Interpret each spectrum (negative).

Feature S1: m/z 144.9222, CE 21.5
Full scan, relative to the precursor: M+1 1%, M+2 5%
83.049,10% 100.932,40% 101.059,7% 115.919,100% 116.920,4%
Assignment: Reads as inorganic or metal-containing ion. Eluted at 723 s.

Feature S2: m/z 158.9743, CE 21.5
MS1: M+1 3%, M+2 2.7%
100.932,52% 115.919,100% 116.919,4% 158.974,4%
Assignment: Reads as inorganic or metal-containing ion. Eluted at 723 s.

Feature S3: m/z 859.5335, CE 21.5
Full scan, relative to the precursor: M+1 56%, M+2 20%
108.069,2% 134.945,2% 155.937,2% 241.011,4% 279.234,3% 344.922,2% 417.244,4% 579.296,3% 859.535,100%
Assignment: The ion is C45H80O13P-. Eluted at 724 s.

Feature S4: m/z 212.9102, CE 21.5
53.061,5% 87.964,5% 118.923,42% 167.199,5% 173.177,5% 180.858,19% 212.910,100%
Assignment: Reads as inorganic or metal-containing ion. Eluted at 725 s.

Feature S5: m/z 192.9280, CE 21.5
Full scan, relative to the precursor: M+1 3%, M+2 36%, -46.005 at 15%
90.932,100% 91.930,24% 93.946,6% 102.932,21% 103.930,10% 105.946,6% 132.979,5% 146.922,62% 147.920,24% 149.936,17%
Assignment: Reads as inorganic or metal-containing ion. Eluted at 726 s.

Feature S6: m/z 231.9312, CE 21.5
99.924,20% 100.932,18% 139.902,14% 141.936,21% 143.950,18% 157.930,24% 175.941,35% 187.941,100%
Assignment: Reads as inorganic or metal-containing ion. Eluted at 726 s.

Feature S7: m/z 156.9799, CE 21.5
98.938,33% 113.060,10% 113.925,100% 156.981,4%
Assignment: Reads as inorganic or metal-containing ion. Eluted at 726 s.

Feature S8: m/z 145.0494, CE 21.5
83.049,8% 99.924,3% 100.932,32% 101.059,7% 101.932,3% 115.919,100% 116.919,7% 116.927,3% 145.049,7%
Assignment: Reads as inorganic or metal-containing ion. The spectrum may be mixed. Eluted at 728 s.

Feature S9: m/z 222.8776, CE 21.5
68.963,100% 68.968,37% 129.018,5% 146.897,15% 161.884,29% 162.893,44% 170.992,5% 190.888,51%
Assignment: Reads as inorganic or metal-containing ion. Eluted at 729 s.

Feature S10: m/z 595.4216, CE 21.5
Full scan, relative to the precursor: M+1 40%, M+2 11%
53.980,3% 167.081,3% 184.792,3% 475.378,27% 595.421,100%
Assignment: Tentative composition C34H59O8-. Eluted at 729 s.
Peak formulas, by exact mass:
  595.421 C34H59O8- precursor
  475.378 C30H51O4- (loss of C4H8O4)

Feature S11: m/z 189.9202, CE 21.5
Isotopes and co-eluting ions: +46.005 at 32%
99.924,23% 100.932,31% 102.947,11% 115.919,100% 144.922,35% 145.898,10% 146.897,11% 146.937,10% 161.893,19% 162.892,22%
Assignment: Reads as inorganic or metal-containing ion. Eluted at 729 s.

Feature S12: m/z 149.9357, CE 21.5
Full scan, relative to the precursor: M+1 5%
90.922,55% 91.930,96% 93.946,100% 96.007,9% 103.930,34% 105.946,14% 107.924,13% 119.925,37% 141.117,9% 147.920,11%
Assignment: Reads as inorganic or metal-containing ion. Eluted at 730 s.

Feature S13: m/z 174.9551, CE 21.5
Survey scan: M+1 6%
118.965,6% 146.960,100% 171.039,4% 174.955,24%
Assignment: Reads as inorganic or metal-containing ion. This scan alone may not settle the call. Eluted at 730 s.

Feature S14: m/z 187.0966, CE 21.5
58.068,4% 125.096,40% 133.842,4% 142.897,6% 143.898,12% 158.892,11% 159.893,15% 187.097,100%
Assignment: Reads as inorganic or metal-containing ion. This scan alone may not settle the call. Eluted at 730 s.

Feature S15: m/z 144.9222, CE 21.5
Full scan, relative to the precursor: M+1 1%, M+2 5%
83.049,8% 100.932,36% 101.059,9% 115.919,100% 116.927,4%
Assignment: Reads as inorganic or metal-containing ion. Eluted at 733 s.

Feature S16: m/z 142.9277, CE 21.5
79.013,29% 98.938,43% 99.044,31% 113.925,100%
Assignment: Reads as inorganic or metal-containing ion. Eluted at 733 s.

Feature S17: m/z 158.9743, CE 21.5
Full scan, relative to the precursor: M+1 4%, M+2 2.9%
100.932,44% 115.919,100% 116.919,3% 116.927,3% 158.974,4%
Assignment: Reads as inorganic or metal-containing ion. Eluted at 734 s.

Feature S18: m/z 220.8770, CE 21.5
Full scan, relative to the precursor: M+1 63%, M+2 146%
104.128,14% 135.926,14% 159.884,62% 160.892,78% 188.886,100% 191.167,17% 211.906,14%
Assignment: Reads as inorganic or metal-containing ion. Eluted at 734 s.

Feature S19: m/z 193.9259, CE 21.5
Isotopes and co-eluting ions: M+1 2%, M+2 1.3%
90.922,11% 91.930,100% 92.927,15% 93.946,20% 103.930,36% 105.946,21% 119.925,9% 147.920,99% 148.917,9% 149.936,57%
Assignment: Reads as inorganic or metal-containing ion. Eluted at 736 s.

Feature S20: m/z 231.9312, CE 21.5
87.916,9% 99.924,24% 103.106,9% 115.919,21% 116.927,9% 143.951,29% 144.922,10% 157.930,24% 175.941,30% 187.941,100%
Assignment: Reads as inorganic or metal-containing ion. Eluted at 737 s.

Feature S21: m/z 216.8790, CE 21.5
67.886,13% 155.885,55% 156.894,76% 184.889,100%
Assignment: Reads as inorganic or metal-containing ion. Eluted at 737 s.

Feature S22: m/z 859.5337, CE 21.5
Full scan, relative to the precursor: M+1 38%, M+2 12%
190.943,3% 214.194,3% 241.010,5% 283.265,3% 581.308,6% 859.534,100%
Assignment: Probably PI 36:3, C45H81O13P, as [M-H]-. Eluted at 737 s.
Peak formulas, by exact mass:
  859.534 C45H80O13P- precursor
  581.308 C27H50O11P-
  283.265 C18H35O2-

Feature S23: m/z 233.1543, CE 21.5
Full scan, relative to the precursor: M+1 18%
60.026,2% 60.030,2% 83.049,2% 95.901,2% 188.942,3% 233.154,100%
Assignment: Tentative composition C15H21O2-. This scan alone may not settle the call. Eluted at 738 s.

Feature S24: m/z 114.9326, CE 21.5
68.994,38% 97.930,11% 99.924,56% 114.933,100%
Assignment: Reads as inorganic or metal-containing ion. This scan alone may not settle the call. Eluted at 739 s.

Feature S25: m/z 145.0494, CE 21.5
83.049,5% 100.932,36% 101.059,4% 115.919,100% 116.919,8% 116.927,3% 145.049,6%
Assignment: Reads as inorganic or metal-containing ion. The spectrum may be mixed. Eluted at 739 s.

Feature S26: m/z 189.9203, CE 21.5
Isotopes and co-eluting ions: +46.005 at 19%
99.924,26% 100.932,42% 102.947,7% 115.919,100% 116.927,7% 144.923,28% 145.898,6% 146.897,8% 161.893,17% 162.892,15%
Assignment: Reads as inorganic or metal-containing ion. Eluted at 740 s.

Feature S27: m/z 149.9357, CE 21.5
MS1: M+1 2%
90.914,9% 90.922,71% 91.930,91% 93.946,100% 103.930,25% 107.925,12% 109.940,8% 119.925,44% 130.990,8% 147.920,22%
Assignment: Reads as inorganic or metal-containing ion. Eluted at 741 s.

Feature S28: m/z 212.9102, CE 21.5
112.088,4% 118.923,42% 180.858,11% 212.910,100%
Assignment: Reads as inorganic or metal-containing ion. This scan alone may not settle the call. Eluted at 741 s.

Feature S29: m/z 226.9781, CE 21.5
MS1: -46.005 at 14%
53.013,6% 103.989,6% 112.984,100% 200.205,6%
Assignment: Reads as inorganic or metal-containing ion. This scan alone may not settle the call. Eluted at 742 s.

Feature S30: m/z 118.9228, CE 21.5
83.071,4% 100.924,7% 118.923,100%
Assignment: Reads as inorganic or metal-containing ion. This scan alone may not settle the call. The spectrum may be mixed. Eluted at 742 s.

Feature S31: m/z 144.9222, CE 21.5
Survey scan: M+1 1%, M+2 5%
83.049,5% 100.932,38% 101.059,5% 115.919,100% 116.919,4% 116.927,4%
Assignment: Reads as inorganic or metal-containing ion. Eluted at 744 s.

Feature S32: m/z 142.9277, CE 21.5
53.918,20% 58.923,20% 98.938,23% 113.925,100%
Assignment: Reads as inorganic or metal-containing ion. Eluted at 744 s.

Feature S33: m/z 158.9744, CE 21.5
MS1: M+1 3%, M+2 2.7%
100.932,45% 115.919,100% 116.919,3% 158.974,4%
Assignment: Reads as inorganic or metal-containing ion. Eluted at 744 s.

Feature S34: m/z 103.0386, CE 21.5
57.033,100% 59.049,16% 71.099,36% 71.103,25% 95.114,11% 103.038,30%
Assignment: Losses from the precursor: CO2 to 59.049, CH2O2 to 57.033. Eluted at 745 s.

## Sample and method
Species: Solanum lycopersicum
Acquired on: Thermo Q Exactive Plus Orbitrap
Preparation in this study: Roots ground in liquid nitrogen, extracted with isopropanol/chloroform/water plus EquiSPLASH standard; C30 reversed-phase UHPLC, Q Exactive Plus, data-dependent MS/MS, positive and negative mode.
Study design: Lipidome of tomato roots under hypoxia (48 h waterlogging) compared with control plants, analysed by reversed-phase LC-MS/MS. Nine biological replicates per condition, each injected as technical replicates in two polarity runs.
Strain: Moneymaker
Method: C30 reversed phase, negative mode
Extract: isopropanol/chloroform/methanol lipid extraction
Material: roots
Treatment: control (no waterlogging)
Data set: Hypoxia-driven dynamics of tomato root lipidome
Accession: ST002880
